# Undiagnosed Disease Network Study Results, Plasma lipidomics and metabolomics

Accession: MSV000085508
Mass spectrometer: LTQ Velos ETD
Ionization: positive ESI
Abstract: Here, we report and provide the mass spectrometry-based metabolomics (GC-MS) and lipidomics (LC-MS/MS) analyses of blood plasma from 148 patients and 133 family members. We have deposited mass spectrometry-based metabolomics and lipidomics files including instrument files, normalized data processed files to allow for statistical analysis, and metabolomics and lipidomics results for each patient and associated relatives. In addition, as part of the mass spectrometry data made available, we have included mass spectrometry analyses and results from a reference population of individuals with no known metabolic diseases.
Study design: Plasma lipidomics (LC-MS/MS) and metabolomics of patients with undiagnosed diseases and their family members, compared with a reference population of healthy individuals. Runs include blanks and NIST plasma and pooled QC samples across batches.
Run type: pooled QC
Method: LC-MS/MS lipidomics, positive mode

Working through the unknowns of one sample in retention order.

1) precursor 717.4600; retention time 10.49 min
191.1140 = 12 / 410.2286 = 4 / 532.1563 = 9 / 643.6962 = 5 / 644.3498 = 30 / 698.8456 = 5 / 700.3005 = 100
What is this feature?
Best ion formula, uncertain: C42H61N4O6+. This scan alone may not settle the call. Much of the strong signal is not assigned to this ion.

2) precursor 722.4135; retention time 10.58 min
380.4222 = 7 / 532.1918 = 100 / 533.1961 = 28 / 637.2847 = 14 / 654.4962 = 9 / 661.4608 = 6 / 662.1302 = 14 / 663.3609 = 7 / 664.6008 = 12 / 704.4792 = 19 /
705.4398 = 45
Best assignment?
Best ion formula, uncertain: C42H57N3NaO6+. This scan alone may not settle the call. Much of the strong signal is not assigned to this ion.

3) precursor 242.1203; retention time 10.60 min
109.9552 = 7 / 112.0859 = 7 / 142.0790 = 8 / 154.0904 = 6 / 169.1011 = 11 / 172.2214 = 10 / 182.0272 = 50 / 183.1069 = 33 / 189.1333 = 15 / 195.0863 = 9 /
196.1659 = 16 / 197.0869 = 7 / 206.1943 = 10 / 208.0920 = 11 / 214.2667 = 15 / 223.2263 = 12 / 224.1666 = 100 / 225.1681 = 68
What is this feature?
Best ion formula, uncertain: C12H20NO2S+. This scan alone may not settle the call. Much of the strong signal is not assigned to this ion.

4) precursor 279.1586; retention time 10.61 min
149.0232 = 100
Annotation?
[M+H]+ of C16H22O4; a weak lead is Dibutyl phthalate, CCCCOC(=O)c1ccccc1C(=O)OCCCC or something close to it. Likely class: Benzene and substituted derivatives. (p = 0.52).
Peaks:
  149.0232 C8H5O3+
Ranked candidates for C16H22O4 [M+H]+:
  Dibutyl phthalate, CCCCOC(=O)c1ccccc1C(=O)OCCCC (52%)
  Diisobutyl phthalate, CC(C)COC(=O)c1ccccc1C(=O)OCC(C)C (7%)
  MEHP, CCCCC(CC)COC(=O)c1ccccc1C(=O)O (5%)
  other (36%)

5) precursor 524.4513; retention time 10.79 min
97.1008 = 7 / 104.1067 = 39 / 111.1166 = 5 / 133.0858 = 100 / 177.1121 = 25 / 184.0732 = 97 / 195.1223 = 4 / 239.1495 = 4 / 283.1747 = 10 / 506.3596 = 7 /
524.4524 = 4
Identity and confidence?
By mass alone: 133.0858 C6H13O3+, 111.1166 C8H15+, 104.1067 C5H14NO+, 97.1008 C7H13+. No confident formula. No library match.

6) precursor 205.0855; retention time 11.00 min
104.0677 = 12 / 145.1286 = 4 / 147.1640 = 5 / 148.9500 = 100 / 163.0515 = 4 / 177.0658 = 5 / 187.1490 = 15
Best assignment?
Best ion formula, uncertain: C12H13O3+. This scan alone may not settle the call. Much of the strong signal is not assigned to this ion.

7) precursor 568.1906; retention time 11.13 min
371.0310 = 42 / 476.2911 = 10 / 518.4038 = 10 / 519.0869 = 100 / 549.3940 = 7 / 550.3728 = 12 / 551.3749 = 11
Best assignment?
Reads as siloxane background ion. This scan alone may not settle the call. (p = 0.93)

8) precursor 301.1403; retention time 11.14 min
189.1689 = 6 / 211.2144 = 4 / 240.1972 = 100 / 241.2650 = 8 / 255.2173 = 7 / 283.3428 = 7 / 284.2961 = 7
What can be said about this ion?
The ion is C16H22NaO4+. Another ion of the same compound would help confirm this.

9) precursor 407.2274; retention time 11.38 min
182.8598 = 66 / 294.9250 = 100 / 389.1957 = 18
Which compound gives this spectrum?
The ion is C20H39O4S2+. This scan alone may not settle the call. Much of the strong signal is not assigned to this ion.

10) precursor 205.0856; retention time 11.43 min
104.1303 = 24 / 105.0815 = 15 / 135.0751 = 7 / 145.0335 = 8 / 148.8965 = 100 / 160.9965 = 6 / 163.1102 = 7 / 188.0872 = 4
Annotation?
Best ion formula, uncertain: C12H13O3+. This scan alone may not settle the call. Much of the strong signal is not assigned to this ion.

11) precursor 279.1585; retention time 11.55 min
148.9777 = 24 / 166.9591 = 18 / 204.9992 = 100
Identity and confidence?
Best ion formula, uncertain: C16H23O4+. Much of the strong signal is not assigned to this ion.

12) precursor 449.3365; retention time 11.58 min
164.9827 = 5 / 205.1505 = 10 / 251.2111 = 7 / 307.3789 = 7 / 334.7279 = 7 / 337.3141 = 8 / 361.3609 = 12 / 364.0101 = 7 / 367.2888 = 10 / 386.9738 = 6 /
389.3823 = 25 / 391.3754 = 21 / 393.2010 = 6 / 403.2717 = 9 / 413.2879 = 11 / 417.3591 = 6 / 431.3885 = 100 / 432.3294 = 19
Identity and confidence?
Best ion formula, uncertain: C26H45N2O4+. This scan alone may not settle the call. Much of the strong signal is not assigned to this ion.

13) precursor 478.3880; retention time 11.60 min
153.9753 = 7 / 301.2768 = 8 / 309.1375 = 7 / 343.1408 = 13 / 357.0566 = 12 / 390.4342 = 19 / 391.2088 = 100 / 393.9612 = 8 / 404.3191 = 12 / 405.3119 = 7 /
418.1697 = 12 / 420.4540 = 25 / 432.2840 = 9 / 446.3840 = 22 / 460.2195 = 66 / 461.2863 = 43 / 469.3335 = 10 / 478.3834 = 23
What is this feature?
Best ion formula, uncertain: C29H52NO4+. This scan alone may not settle the call. Much of the strong signal is not assigned to this ion.

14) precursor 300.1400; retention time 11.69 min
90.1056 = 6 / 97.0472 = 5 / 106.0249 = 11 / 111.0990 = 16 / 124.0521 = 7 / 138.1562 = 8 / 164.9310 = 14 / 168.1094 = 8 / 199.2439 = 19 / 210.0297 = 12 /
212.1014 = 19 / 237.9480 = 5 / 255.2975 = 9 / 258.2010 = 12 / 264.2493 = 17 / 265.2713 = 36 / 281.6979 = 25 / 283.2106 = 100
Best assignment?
Best ion formula, uncertain: C10H18N7O4+. This scan alone may not settle the call.

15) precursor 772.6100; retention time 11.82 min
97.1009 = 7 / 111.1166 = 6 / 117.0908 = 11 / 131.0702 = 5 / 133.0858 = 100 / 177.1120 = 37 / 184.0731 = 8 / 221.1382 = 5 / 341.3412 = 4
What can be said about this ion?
[M+NH4]+ of C40H82O12; a weak lead is CCCCCCCCCCCCCCCCCCOCCOCCOCCOCCOCCOCCOCCOCCOCCOCCOCCO or something close to it. Likely class: Organooxygen compounds. (p = 0.59).
Peaks:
  97.1009 C7H13+
  111.1166 C8H15+
  117.0908 C6H13O2+
  131.0702 C6H11O3+
  133.0858 C6H13O3+
  177.1120 C8H17O4+
  221.1382 C10H21O5+
  341.3412 C22H45O2+
Ranked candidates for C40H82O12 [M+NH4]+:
  CCCCCCCCCCCCCCCCCCOCCOCCOCCOCCOCCOCCOCCOCCOCCOCCOCCO (59%)
  other (41%)

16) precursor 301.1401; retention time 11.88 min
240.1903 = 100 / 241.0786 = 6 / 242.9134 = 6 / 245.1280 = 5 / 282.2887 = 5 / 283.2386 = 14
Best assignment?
Best ion formula, uncertain: C16H22NaO4+. This scan alone may not settle the call.

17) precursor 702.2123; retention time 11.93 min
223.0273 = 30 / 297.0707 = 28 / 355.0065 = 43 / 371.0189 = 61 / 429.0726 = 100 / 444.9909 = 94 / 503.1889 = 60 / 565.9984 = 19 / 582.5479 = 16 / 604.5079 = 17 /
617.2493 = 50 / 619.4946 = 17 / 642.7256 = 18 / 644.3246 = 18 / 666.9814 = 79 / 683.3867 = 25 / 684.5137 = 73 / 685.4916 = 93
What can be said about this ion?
Reads as siloxane background ion. This scan alone may not settle the call. (p = 0.93)

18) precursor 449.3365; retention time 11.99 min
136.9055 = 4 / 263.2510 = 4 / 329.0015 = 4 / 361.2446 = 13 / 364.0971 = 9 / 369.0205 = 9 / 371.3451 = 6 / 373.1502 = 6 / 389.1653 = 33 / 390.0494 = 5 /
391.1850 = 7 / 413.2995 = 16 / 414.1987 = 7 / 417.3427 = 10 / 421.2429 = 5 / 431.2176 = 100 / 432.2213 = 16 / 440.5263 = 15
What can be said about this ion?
Best ion formula, uncertain: C26H45N2O4+. This scan alone may not settle the call. Much of the strong signal is not assigned to this ion.

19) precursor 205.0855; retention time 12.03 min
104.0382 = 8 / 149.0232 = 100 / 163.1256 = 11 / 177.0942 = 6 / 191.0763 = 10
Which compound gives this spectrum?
Best ion formula, uncertain: C12H13O3+. (p = 0.76).
Peaks:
  149.0232 C8H5O3+ loss of C4H8

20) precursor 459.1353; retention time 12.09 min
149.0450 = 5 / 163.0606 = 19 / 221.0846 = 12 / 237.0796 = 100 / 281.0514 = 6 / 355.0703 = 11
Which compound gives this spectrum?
Tentative formulas, best first: C18H27N4O6S2+ (93% of fragment height). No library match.

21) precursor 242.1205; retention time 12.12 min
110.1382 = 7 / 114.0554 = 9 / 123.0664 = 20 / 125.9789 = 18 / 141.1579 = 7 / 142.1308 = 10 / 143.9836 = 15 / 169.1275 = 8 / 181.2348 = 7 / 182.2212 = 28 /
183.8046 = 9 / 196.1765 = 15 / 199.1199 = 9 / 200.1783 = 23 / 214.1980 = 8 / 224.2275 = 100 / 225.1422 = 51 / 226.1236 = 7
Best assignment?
By mass alone: 114.0554 C5H8NO2+. No confident formula. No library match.

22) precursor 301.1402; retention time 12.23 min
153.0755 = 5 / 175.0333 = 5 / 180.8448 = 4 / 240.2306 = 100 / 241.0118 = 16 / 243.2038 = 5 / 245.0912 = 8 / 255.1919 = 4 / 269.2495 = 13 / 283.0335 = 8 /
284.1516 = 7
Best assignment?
The ion is C16H22NaO4+. This scan alone may not settle the call.

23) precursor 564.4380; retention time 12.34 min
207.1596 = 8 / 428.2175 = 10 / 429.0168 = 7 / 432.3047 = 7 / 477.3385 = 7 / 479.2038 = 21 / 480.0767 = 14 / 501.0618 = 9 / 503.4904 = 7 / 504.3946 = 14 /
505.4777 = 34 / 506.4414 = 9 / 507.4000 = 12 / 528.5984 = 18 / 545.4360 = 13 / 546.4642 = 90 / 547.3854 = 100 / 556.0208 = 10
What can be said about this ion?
The ion is C30H63NO6P+. This scan alone may not settle the call. Much of the strong signal is not assigned to this ion.

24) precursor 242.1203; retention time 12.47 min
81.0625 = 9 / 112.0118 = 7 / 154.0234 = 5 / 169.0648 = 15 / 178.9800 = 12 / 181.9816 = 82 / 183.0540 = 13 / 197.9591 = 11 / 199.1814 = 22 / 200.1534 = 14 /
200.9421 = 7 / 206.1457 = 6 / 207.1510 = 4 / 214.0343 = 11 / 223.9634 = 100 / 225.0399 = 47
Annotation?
Best ion formula, uncertain: C12H20NO2S+. This scan alone may not settle the call. Much of the strong signal is not assigned to this ion.

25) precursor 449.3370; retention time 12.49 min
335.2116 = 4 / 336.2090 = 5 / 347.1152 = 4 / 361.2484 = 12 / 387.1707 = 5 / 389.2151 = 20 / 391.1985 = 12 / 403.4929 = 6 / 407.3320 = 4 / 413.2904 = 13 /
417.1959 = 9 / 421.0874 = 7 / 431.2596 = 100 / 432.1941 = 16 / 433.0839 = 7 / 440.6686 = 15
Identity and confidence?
Best ion formula, uncertain: C26H45N2O4+. This scan alone may not settle the call. Much of the strong signal is not assigned to this ion.
